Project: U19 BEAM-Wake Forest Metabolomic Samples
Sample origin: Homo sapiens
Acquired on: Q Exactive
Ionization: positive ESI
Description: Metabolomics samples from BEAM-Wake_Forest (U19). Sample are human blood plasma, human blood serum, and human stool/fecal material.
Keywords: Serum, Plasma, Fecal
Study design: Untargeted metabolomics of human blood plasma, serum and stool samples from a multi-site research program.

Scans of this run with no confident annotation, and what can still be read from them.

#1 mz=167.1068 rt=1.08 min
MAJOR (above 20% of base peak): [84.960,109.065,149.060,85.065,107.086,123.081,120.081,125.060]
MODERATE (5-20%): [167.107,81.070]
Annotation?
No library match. No confident formula. Precursor loses C3H6 to 125.060, C2H4O2 to 107.086. Low-mass fragments fit 125.060 C7H9O2+, 123.081 C8H11O+, 120.081 C8H10N+, 109.065 C7H9O+, 107.086 C8H11+, 85.065 C5H9O+, 81.070 C6H9+. Commonly read as 120.081 (phenylalanine immonium), though other structures fit.

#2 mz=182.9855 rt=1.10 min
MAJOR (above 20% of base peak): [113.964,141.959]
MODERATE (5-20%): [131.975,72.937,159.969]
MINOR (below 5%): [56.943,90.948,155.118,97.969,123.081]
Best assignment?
Likely inorganic or metal-containing ion.

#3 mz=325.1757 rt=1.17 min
MAJOR (above 20% of base peak): [325.176 [C16H25N2O5+ (precursor)],225.123 [C11H17N2O3+ (C5H8O2 lost)],125.071 [C6H9N2O+],156.077]
MODERATE (5-20%): [101.060 [C5H9O2+],70.066 [C4H8N+],110.072,55.055 [C4H7+],142.050 [C6H8NO3+ (C10H17NO2 lost)],89.060 [C4H9O2+]]
Best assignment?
Ion C16H25N2O5+, likely [M+H]+ of C16H24N2O5; structure open. This scan alone may not settle the call.

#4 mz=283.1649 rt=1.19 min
MAJOR (above 20% of base peak): [283.165 [C14H23N2O4+ (precursor)]]
MODERATE (5-20%): [183.113 [C9H15N2O2+ (C5H8O2 lost)],89.060,83.060 [C4H7N2+],101.060 [C5H9O2+ (C9H14N2O2 lost)],133.086,239.149,118.086 [C5H12NO2+ (C9H11NO2 lost)],55.055 [C4H7+],57.070 [C4H9+]]
What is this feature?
Tentative composition C14H23N2O4+. Another ion of the same compound would help confirm this.

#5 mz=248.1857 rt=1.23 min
MAJOR (above 20% of base peak): [231.113,167.107 [C10H15O2+ (C2H11NO2 lost)],85.065 [C5H9O+ (C7H17NO3 lost)],204.103,202.087,176.107,111.080 [C7H11O+ (C5H15NO3 lost)],232.097,107.086 [C8H11+ (C4H15NO4 lost)],149.096 [C10H13O+ (C2H13NO3 lost)]]
Best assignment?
Ion C12H26NO4+, likely [M+NH4]+ of C12H22O4; structure open.

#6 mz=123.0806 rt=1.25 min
MAJOR (above 20% of base peak): [123.081 [C8H11O+ (precursor)],95.086 [C7H11+ (CO lost)],67.055 [C5H7+ (C3H4O lost)],79.018 [C5H3O+ (C3H8 lost)],81.070 [C6H9+ (C2H2O lost)],79.054 [C6H7+ (C2H4O lost)],96.044,95.049 [C6H7O+ (C2H4 lost)]]
MODERATE (5-20%): [112.039,100.024]
Which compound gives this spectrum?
Ion C8H11O+, likely [M+H]+ of C8H10O; structure open.

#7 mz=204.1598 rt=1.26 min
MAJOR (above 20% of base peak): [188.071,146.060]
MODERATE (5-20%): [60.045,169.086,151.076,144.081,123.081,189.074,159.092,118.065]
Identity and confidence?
The ion is C10H22NO3+. This scan alone may not settle the call. Some main peaks are unassigned, so the spectrum may be mixed.

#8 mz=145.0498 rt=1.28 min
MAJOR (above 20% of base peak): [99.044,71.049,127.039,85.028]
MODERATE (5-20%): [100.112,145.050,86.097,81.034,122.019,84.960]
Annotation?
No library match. No confident formula. Precursor loses H2O to 127.039, CH2O2 to 99.044, C2H4O2 to 85.028, C2H2O3 to 71.049. Low-mass fragments fit 127.039 C6H7O3+, 99.044 C5H7O2+, 85.028 C4H5O2+, 81.034 C5H5O+, 71.049 C4H7O+.

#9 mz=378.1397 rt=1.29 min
MAJOR (above 20% of base peak): [199.061 [C9H11O5+ (C6H13NO5 lost)],155.070 [C8H11O3+],140.047 [C7H8O3+•]]
MODERATE (5-20%): [72.081,219.149,181.050 [C9H9O4+ (C6H15NO6 lost)],120.081,85.029 [C4H5O2+],123.044 [C7H7O2+],201.123]
Best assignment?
Likely Glucosyringic acid, COc1cc(C(=O)O)cc(OC)c1OC1OC(CO)C(O)C(O)C1O or a close isomer (C15H20O10, [M+NH4]+).
Candidates for C15H20O10 [M+NH4]+, with the chance of each: Glucosyringic acid, COc1cc(C(=O)O)cc(OC)c1OC1OC(CO)C(O)C(O)C1O: 0.38; Benzoic acid + 1O, 2MeO, O-Hex, COc1cc(C(=O)OC2OC(CO)C(O)C(O)C2O)cc(OC)c1O: 0.12; other: 0.50

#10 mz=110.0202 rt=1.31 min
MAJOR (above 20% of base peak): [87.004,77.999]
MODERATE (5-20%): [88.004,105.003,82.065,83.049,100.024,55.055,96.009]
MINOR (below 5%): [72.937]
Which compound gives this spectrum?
Reads as magnesium adduct ion (MgC2H4N3O+).

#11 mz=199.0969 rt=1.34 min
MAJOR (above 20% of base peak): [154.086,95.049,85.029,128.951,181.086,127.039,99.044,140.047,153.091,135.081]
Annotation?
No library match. No confident formula. Precursor loses H2O to 181.086, CH2O2 to 153.091, CH2O2 + H2O to 135.081. Low-mass fragments fit 154.086 C8H12NO2+, 153.091 C9H13O2+, 135.081 C9H11O+, 127.039 C6H7O3+, 99.044 C5H7O2+, 95.049 C6H7O+, 85.029 C4H5O2+.

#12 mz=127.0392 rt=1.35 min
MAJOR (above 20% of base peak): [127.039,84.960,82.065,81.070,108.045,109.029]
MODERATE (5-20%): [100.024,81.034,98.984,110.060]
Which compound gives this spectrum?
Tentative composition C6H7O3+.

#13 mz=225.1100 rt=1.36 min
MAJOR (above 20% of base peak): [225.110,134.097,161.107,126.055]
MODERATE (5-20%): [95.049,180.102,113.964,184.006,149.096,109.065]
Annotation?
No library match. No confident formula. Low-mass fragments fit 161.107 C10H13N2+, 134.097 C9H12N+.

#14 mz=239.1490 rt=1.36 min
MAJOR (above 20% of base peak): [89.060 [C4H9O2+ (C6H14O4 lost)],133.086 [C6H13O3+ (C4H10O3 lost)],140.071,163.075,195.123 [C8H19O5+ (C2H4O lost)],105.034 [C7H5O+ (C3H18O5 lost)]]
MODERATE (5-20%): [59.050 [C3H7O+ (C7H16O5 lost)],73.029 [C3H5O2+ (C7H18O4 lost)],101.060 [C5H9O2+ (C5H14O4 lost)],193.931]
Identity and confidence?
Tentative composition C10H23O6+.
Candidates for C10H22O6 [M+H]+, with the chance of each: pentaethylene glycol, OCCOCCOCCOCCOCCO: 0.42; other: 0.58

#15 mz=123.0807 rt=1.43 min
MAJOR (above 20% of base peak): [79.018 [C5H3O+ (C3H8 lost)],123.081 [C8H11O+ (precursor)],81.070 [C6H9+ (C2H2O lost)],70.013,67.055 [C5H7+ (C3H4O lost)],95.086 [C7H11+ (CO lost)],79.054 [C6H7+ (C2H4O lost)],96.044,88.023]
MODERATE (5-20%): [112.039]
What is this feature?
Ion C8H11O+, likely [M+H]+ of C8H10O; structure open.

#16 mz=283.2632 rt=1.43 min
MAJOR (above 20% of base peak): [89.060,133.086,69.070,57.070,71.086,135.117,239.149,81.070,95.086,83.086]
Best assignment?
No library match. No confident formula. Low-mass fragments fit 95.086 C7H11+, 89.060 C4H9O2+, 83.086 C6H11+, 81.070 C6H9+, 71.086 C5H11+, 69.070 C5H9+, 57.070 C4H9+. Commonly read as 89.060 (polyethylene glycol unit), though other structures fit.

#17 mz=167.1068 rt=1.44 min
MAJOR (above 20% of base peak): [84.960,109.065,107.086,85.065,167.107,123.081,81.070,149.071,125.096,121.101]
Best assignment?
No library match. No confident formula. Precursor loses C2H2O to 125.096, CH2O2 to 121.101, C2H4O2 to 107.086. Low-mass fragments fit 125.096 C8H13O+, 123.081 C8H11O+, 121.101 C9H13+, 109.065 C7H9O+, 107.086 C8H11+, 85.065 C5H9O+, 81.070 C6H9+.

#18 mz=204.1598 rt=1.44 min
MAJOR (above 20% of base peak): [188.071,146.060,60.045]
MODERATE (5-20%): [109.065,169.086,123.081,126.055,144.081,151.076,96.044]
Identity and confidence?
The ion is C10H22NO3+. This scan alone may not settle the call. Some main peaks are unassigned, so the spectrum may be mixed.

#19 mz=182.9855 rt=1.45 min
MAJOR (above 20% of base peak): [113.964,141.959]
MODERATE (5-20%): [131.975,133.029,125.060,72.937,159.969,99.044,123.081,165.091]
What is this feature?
Reads as iron adduct ion (FeC5H7N2O2+).

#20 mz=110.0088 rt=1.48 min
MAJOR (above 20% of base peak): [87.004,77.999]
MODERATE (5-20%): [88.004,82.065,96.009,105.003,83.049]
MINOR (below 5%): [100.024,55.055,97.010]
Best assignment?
Reads as magnesium adduct ion (MgC3H4NO2+).

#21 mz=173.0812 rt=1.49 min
MAJOR (above 20% of base peak): [156.102,137.060 [C8H9O2+ (2 H2O lost)],109.065 [C7H9O+ (CH2O2 + H2O lost)],97.065 [C6H9O+ (C2H4O3 lost)],127.076 [C7H11O2+ (CH2O2 lost)],155.107,81.070 [C6H9+ (C2H4O4 lost)],95.086 [C7H11+ (CH2O4 lost)],99.044 [C5H7O2+ (C3H6O2 lost)],111.044 [C6H7O2+ (C2H6O2 lost)]]
Best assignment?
Ion C8H13O4+, likely [M+H]+ of C8H12O4; structure open.

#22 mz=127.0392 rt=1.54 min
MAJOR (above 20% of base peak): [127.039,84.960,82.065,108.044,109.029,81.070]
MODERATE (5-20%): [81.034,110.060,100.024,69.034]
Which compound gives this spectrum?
Tentative composition C6H7O3+. Some main peaks are unassigned, so the spectrum may be mixed.

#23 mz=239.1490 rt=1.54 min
MAJOR (above 20% of base peak): [89.060 [C4H9O2+ (C6H14O4 lost)],105.034 [C7H5O+ (C3H18O5 lost)],133.086 [C6H13O3+ (C4H10O3 lost)],163.075,195.123 [C8H19O5+ (C2H4O lost)],59.050 [C3H7O+ (C7H16O5 lost)]]
MODERATE (5-20%): [73.029 [C3H5O2+ (C7H18O4 lost)],222.112,193.930,222.076]
Annotation?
[M+H]+ of C10H22O6; best candidate, uncertain: pentaethylene glycol, OCCOCCOCCOCCOCCO.
Candidates for C10H22O6 [M+H]+, with the chance of each: pentaethylene glycol, OCCOCCOCCOCCOCCO: 0.51; other: 0.49

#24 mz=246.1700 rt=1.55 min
MAJOR (above 20% of base peak): [188.071,183.102 [C10H15O3+ (C2H9NO lost)],60.081,167.107 [C10H15O2+ (C2H9NO2 lost)],146.060,165.091 [C10H13O2+ (C2H11NO2 lost)],85.065 [C5H9O+ (C7H15NO3 lost)]]
MODERATE (5-20%): [124.087,184.134 [C10H18NO2+ (C2H6O2 lost)],246.170 [C12H24NO4+ (precursor)]]
What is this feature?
The ion is C12H24NO4+. This scan alone may not settle the call.

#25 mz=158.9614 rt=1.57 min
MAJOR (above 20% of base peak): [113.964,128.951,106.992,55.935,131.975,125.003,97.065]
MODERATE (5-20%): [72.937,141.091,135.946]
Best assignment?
Likely inorganic or metal-containing ion.

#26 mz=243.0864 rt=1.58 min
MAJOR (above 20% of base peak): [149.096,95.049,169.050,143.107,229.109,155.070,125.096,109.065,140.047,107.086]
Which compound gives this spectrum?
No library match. No confident formula. Low-mass fragments fit 169.050 C8H9O4+, 155.070 C8H11O3+, 125.096 C8H13O+, 109.065 C7H9O+, 107.086 C8H11+, 95.049 C6H7O+.

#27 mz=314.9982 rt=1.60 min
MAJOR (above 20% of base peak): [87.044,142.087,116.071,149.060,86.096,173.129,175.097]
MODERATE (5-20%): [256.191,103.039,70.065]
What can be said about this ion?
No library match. No confident formula. Low-mass fragments fit 103.039 C4H7O3+, 87.044 C4H7O2+, 86.096 C5H12N+, 70.065 C4H8N+. Commonly read as 86.096 (leucine or isoleucine immonium), though other structures fit.

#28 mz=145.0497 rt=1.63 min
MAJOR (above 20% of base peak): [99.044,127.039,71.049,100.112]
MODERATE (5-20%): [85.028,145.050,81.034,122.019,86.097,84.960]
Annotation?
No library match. No confident formula. Precursor loses H2O to 127.039, CH2O2 to 99.044, C2H4O2 to 85.028, C2H2O3 to 71.049. Low-mass fragments fit 127.039 C6H7O3+, 99.044 C5H7O2+, 85.028 C4H5O2+, 81.034 C5H5O+, 71.049 C4H7O+.

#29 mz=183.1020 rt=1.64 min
MAJOR (above 20% of base peak): [113.964,99.044 [C5H7O2+ (C5H8O lost)],125.060 [C7H9O2+ (C3H6O lost)],165.091 [C10H13O2+ (H2O lost)],137.096 [C9H13O+ (CH2O2 lost)],123.081 [C8H11O+ (C2H4O2 lost)],183.102 [C10H15O3+ (precursor)],97.065 [C6H9O+ (C4H6O2 lost)],93.070 [C7H9+ (C3H6O3 lost)],95.086 [C7H11+ (C3H4O3 lost)]]
What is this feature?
Ion C10H15O3+, likely [M+H]+ of C10H14O3; structure open.

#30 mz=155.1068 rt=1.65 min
MAJOR (above 20% of base peak): [113.964,97.065 [C6H9O+ (C3H6O lost)],99.044 [C5H7O2+ (C4H8 lost)],72.937,95.086 [C7H11+ (C2H4O2 lost)],155.107 [C9H15O2+ (precursor)],81.070 [C6H9+ (C3H6O2 lost)],131.975,67.055 [C5H7+ (C4H8O2 lost)],109.101 [C8H13+ (CH2O2 lost)]]
Best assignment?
The ion is C9H15O2+. Possibly formed in the source.

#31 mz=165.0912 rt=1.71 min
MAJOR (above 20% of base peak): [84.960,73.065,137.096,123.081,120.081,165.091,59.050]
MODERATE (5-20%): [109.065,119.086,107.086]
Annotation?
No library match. No confident formula. Precursor loses CO to 137.096, C2H2O to 123.081, CH2O2 to 119.086. Low-mass fragments fit 137.096 C9H13O+, 123.081 C8H11O+, 120.081 C8H10N+, 119.086 C9H11+, 109.065 C7H9O+, 107.086 C8H11+, 73.065 C4H9O+, 59.050 C3H7O+. Commonly read as 120.081 (phenylalanine immonium), though other structures fit.

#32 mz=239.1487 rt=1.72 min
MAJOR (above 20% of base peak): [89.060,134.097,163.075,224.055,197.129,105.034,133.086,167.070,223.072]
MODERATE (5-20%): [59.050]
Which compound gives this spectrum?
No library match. No confident formula. Low-mass fragments fit 134.097 C9H12N+, 133.086 C6H13O3+, 89.060 C4H9O2+, 59.050 C3H7O+. Commonly read as 133.086 (polyethylene glycol unit), 89.060 (polyethylene glycol unit), though other structures fit.

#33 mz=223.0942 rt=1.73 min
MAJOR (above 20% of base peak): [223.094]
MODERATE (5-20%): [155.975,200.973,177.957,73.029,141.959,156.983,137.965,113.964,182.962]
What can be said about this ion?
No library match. No confident formula. Low-mass fragments fit 73.029 C3H5O2+.

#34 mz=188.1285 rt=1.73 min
MAJOR (above 20% of base peak): [74.024 [C2H4NO2+ (C7H14O lost)],115.112 [C7H15O+ from *CC(=O)CCCCC],142.123 [C8H16NO+ (CH2O2 lost)],99.080 [C6H11O+ from *C(=O)CCCCC],71.086 [C5H11+ from *CCCCC]]
MODERATE (5-20%): [97.101 [C7H13+ (C2H5NO3 lost)],123.081 [C8H11O+ (CH7NO2 lost)],55.055 [C4H7+ (C5H11NO3 lost)],95.086 [C7H11+ (C2H7NO3 lost)],151.075]
Which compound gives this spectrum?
[M+H]+ of C9H17NO3, probably 2-amino-4-oxononanoic acid, CCCCCC(=O)CC(N)C(=O)O.
Candidates for C9H17NO3 [M+H]+, with the chance of each: 2-amino-4-oxononanoic acid, CCCCCC(=O)CC(N)C(=O)O: 0.70; other: 0.30
